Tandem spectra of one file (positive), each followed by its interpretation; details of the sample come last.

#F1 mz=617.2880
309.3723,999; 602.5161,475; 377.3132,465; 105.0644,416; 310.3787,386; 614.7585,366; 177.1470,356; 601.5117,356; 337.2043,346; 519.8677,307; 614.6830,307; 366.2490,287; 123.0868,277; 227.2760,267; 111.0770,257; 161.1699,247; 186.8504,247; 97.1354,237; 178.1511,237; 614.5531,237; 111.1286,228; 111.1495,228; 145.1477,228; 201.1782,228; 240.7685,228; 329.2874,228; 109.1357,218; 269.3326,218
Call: Tentative composition C31H46NaO11+. This ion alone may not settle the call. It comes off at 9.6 min.

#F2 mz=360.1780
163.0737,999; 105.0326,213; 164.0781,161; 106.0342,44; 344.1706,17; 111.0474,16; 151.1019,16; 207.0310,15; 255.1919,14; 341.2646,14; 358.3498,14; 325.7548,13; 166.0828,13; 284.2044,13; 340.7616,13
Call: Likely Di(propylene glycol) dibenzoate, CC(COCC(C)OC(=O)c1ccccc1)OC(=O)c1ccccc1 or a close isomer (C20H22O5, [M+NH4]+). Class: Benzene and substituted derivatives. Estimated probability 0.82. It comes off at 9.2 min.
Ranked candidates for C20H22O5 [M+NH4]+: 0.34 Di(propylene glycol) dibenzoate, CC(COCC(C)OC(=O)c1ccccc1)OC(=O)c1ccccc1; 0.14 2-(2-benzoyloxypropoxy)propyl benzoate, CC(COC(=O)c1ccccc1)OCC(C)OC(=O)c1ccccc1; 0.06 2-(1-benzoyloxypropan-2-yloxy)propyl benzoate, CC(COC(=O)c1ccccc1)OC(C)COC(=O)c1ccccc1; 0.04 3-(3-benzoyloxypropoxy)propyl benzoate, O=C(OCCCOCCCOC(=O)c1ccccc1)c1ccccc1; 0.42 not listed
Peaks: m/z 105.0326 C7H5O+; m/z 163.0737 C10H11O2+

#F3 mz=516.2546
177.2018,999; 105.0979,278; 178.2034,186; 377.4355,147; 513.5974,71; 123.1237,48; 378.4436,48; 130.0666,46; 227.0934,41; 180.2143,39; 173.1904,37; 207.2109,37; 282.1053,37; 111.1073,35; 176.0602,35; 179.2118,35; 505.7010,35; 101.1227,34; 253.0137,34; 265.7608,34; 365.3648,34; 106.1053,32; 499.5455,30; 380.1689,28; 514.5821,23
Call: Tentative composition C28H38NO8+. A better scan would help confirm this. Much of the strong signal is not assigned to this ion. It comes off at 9.8 min.

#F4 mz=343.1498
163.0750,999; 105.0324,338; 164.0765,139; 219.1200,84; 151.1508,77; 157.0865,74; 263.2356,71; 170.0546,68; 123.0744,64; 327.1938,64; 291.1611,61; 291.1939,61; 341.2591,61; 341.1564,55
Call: Tentatively Di(propylene glycol) dibenzoate, CC(COCC(C)OC(=O)c1ccccc1)OC(=O)c1ccccc1 or a related isomer (C20H22O5, [M+H]+). A better scan would help confirm this. Estimated probability 0.60. It comes off at 9.2 min.
Ranked candidates for C20H22O5 [M+H]+: 0.39 Di(propylene glycol) dibenzoate, CC(COCC(C)OC(=O)c1ccccc1)OC(=O)c1ccccc1; 0.07 2-(2-benzoyloxypropoxy)propyl benzoate, CC(COC(=O)c1ccccc1)OCC(C)OC(=O)c1ccccc1; 0.07 3-(3-benzoyloxypropoxy)propyl benzoate, O=C(OCCCOCCCOC(=O)c1ccccc1)c1ccccc1; 0.05 2-(1-benzoyloxypropan-2-yloxy)propyl benzoate, CC(COC(=O)c1ccccc1)OC(C)COC(=O)c1ccccc1; 0.42 not listed
Peaks: m/z 105.0324 C7H5O+; m/z 157.0865 C8H13O3+; m/z 163.0750 C10H11O2+

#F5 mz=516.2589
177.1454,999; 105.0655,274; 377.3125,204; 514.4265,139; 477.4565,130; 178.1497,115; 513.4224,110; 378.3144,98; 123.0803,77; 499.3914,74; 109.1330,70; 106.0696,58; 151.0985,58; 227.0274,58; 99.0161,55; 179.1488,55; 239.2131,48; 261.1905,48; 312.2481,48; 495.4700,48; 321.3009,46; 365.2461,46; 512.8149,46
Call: Tentative composition C28H38NO8+. A better scan would help confirm this. Much of the strong signal is not assigned to this ion. It comes off at 9.6 min.

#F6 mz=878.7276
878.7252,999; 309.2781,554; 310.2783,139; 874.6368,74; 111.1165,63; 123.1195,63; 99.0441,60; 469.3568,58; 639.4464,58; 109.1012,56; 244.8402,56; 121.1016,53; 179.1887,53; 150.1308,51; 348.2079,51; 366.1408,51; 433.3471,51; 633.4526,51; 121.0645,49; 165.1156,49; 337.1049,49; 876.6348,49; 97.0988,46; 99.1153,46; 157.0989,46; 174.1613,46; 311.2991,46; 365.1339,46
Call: Tentative composition C56H96NO6+. A better scan would help confirm this. Estimated probability 0.68. It comes off at 9.4 min.
Peaks: m/z 97.0988 C7H13+; m/z 99.0441 C5H7O2+; m/z 99.1153 C7H15+; m/z 109.1012 C8H13+; m/z 111.1165 C8H15+; m/z 121.0645 C8H9O+; m/z 121.1016 C9H13+; m/z 157.0989 C12H13+; m/z 309.2781 C20H37O2+; m/z 337.1049 C20H17O5+; m/z 878.7252 precursor

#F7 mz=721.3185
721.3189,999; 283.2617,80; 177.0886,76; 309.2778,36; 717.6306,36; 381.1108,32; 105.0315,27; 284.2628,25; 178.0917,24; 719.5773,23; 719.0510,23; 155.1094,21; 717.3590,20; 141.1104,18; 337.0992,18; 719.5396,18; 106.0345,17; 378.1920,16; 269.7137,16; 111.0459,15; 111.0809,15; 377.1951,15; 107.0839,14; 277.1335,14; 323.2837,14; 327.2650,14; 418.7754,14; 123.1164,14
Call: Tentative composition C38H50NaO12+. Estimated probability 0.55. It comes off at 9.3 min.
Peaks: m/z 111.0809 C7H11O+; m/z 123.1164 C9H15+; m/z 283.2617 C18H35O2+; m/z 721.3189 precursor

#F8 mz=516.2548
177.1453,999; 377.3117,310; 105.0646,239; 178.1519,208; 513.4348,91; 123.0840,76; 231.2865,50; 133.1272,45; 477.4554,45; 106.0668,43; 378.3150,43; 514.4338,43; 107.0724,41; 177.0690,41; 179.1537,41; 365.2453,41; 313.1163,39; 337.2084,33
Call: Tentative composition C28H38NO8+. A better scan would help confirm this. Much of the strong signal is not assigned to this ion. It comes off at 9.5 min.

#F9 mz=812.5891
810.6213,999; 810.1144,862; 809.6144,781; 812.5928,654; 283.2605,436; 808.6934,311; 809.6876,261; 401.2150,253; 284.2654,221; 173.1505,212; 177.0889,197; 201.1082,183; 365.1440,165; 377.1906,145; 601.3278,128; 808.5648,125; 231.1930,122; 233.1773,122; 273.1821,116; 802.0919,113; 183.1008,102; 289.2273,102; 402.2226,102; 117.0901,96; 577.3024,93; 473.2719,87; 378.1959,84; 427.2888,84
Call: Tentative composition C45H82NO11+. This ion alone may not settle the call. Much of the strong signal is not assigned to this ion. It comes off at 9.3 min.

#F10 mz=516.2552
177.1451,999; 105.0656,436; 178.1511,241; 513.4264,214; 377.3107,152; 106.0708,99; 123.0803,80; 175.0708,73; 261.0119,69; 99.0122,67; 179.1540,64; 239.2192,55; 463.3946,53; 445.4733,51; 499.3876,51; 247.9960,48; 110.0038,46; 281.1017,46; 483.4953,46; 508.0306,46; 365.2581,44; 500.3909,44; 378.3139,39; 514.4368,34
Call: Tentative composition C28H38NO8+. A better scan would help confirm this. Much of the strong signal is not assigned to this ion. It comes off at 9.5 min.

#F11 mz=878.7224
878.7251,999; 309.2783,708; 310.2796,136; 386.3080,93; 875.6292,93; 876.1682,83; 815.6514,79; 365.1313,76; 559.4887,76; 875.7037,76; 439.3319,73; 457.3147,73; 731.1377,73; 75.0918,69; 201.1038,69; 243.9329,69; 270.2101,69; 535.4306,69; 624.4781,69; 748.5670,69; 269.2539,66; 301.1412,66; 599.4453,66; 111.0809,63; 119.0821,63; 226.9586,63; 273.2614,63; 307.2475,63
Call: Tentative composition C56H96NO6+. Estimated probability 0.55. It comes off at 9.4 min.
Peaks: m/z 111.0809 C7H11O+; m/z 301.1412 C18H21O4+; m/z 307.2475 C16H35O5+; m/z 309.2783 C20H37O2+; m/z 439.3319 C33H43+; m/z 535.4306 C33H59O5+; m/z 815.6514 C54H87O5+ (C2H9NO lost); m/z 878.7251 precursor

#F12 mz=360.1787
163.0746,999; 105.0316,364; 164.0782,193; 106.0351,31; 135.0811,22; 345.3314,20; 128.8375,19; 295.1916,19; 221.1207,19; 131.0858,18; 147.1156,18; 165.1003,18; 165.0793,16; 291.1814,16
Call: Likely Di(propylene glycol) dibenzoate, CC(COCC(C)OC(=O)c1ccccc1)OC(=O)c1ccccc1 or a close isomer (C20H22O5, [M+NH4]+). Class: Benzene and substituted derivatives. Estimated probability 0.83. It comes off at 9.3 min.
Ranked candidates for C20H22O5 [M+NH4]+: 0.34 Di(propylene glycol) dibenzoate, CC(COCC(C)OC(=O)c1ccccc1)OC(=O)c1ccccc1; 0.14 2-(2-benzoyloxypropoxy)propyl benzoate, CC(COC(=O)c1ccccc1)OCC(C)OC(=O)c1ccccc1; 0.06 2-(1-benzoyloxypropan-2-yloxy)propyl benzoate, CC(COC(=O)c1ccccc1)OC(C)COC(=O)c1ccccc1; 0.04 3-(3-benzoyloxypropoxy)propyl benzoate, O=C(OCCCOCCCOC(=O)c1ccccc1)c1ccccc1; 0.42 not listed
Peaks: m/z 105.0316 C7H5O+; m/z 163.0746 C10H11O2+

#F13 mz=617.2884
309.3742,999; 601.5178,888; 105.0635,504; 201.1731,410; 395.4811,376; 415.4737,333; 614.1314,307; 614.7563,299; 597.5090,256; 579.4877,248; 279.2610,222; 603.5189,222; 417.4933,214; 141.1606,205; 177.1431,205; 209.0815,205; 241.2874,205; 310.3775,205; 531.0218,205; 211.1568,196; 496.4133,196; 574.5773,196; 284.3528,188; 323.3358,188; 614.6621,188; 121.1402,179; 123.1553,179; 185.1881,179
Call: Tentative composition C31H46NaO11+. This ion alone may not settle the call. It comes off at 9.5 min.

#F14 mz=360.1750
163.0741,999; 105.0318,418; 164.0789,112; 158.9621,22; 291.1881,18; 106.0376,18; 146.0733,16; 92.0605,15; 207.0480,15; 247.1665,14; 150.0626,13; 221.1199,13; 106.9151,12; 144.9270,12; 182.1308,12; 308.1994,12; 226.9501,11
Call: Likely Di(propylene glycol) dibenzoate, CC(COCC(C)OC(=O)c1ccccc1)OC(=O)c1ccccc1 or a close isomer (C20H22O5, [M+NH4]+). Class: Benzene and substituted derivatives. Estimated probability 0.83. It comes off at 9.8 min.
Ranked candidates for C20H22O5 [M+NH4]+: 0.34 Di(propylene glycol) dibenzoate, CC(COCC(C)OC(=O)c1ccccc1)OC(=O)c1ccccc1; 0.14 2-(2-benzoyloxypropoxy)propyl benzoate, CC(COC(=O)c1ccccc1)OCC(C)OC(=O)c1ccccc1; 0.06 2-(1-benzoyloxypropan-2-yloxy)propyl benzoate, CC(COC(=O)c1ccccc1)OC(C)COC(=O)c1ccccc1; 0.04 3-(3-benzoyloxypropoxy)propyl benzoate, O=C(OCCCOCCCOC(=O)c1ccccc1)c1ccccc1; 0.42 not listed
Peaks: m/z 105.0318 C7H5O+; m/z 163.0741 C10H11O2+

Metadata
Organism: Homo sapiens
Acquired on: maXis
Study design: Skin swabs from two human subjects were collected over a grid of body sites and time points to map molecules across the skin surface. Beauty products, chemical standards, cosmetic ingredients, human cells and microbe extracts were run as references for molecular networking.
Sample: material: skin swab
Study: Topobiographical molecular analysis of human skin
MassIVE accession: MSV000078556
